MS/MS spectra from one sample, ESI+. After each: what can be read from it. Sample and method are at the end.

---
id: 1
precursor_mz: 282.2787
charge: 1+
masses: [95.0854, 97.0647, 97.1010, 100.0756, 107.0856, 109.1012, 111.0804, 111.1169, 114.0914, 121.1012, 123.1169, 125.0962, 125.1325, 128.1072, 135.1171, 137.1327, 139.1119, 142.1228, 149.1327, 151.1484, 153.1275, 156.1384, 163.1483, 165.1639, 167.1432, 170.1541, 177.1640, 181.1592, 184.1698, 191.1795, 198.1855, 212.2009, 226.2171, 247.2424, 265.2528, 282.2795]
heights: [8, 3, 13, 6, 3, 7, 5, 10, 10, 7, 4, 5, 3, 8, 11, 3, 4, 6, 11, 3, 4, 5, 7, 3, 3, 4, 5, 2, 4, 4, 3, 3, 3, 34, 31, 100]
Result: A weak lead: FA 18:1 amide, C18H35NO, [M+H]+. (p = 0.61). Retention time: 59.9 min.
Assigned peaks: 95.0854 = C7H11+ loss of C11H25NO; 97.0647 = C6H9O+ loss of C12H27N; 97.1010 = C7H13+ loss of C11H23NO; 100.0756 = C5H10NO+ loss of C13H26; 107.0856 = C8H11+ loss of C10H25NO; 109.1012 = C8H13+ loss of C10H23NO; 111.0804 = C7H11O+ loss of C11H25N; 111.1169 = C8H15+ loss of C10H21NO; 114.0914 = C6H12NO+ loss of C12H24; 121.1012 = C9H13+ loss of C9H23NO; 123.1169 = C9H15+ loss of C9H21NO; 125.0962 = C8H13O+ loss of C10H23N; 125.1325 = C9H17+ loss of C9H19NO; 128.1072 = C7H14NO+ loss of C11H22; 135.1171 = C10H15+ loss of C8H21NO; 137.1327 = C10H17+ loss of C8H19NO; 139.1119 = C9H15O+ loss of C9H21N; 142.1228 = C8H16NO+ loss of C10H20; 149.1327 = C11H17+ loss of C7H19NO; 151.1484 = C11H19+ loss of C7H17NO; 153.1275 = C10H17O+ loss of C8H19N; 156.1384 = C9H18NO+ loss of C9H18; 165.1639 = C12H21+ loss of C6H15NO; 167.1432 = C11H19O+ loss of C7H17N; 170.1541 = C10H20NO+ loss of C8H16; 181.1592 = C12H21O+ loss of C6H15N; 184.1698 = C11H22NO+ loss of C7H14; 198.1855 = C12H24NO+ loss of C6H12; 212.2009 = C13H26NO+ loss of C5H10; 226.2171 = C14H28NO+ loss of C4H8; 247.2424 = C18H31+ loss of H2O + NH3; 265.2528 = C18H33O+ loss of NH3; 282.2795 = C18H36NO+ precursor

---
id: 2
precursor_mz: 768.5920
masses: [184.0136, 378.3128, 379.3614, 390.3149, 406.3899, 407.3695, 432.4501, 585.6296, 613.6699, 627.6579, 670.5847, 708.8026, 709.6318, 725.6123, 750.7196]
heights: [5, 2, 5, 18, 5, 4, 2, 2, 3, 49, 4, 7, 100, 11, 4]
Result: Tentative composition C44H83NO7P+. A better scan would help confirm this. Much of the strong signal is not assigned to this ion. Retention time: 60.1 min.

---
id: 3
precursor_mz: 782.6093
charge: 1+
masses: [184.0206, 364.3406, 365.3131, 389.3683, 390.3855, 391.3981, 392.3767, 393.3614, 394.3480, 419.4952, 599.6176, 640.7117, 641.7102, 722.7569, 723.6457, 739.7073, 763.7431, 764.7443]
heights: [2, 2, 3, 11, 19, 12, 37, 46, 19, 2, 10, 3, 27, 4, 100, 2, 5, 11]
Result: Tentative composition C45H85NO7P+. A better scan would help confirm this. Much of the strong signal is not assigned to this ion. Retention time: 60.2 min.

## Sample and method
Organism or sample type: Homo sapiens
Acquired on: LTQ Orbitrap Velos
Treatment: MERS-CoV delta4b mutant infection
Material: Calu-3 2B4 cells
Time: 7 hours
Method: lipidomics, positive mode
Project: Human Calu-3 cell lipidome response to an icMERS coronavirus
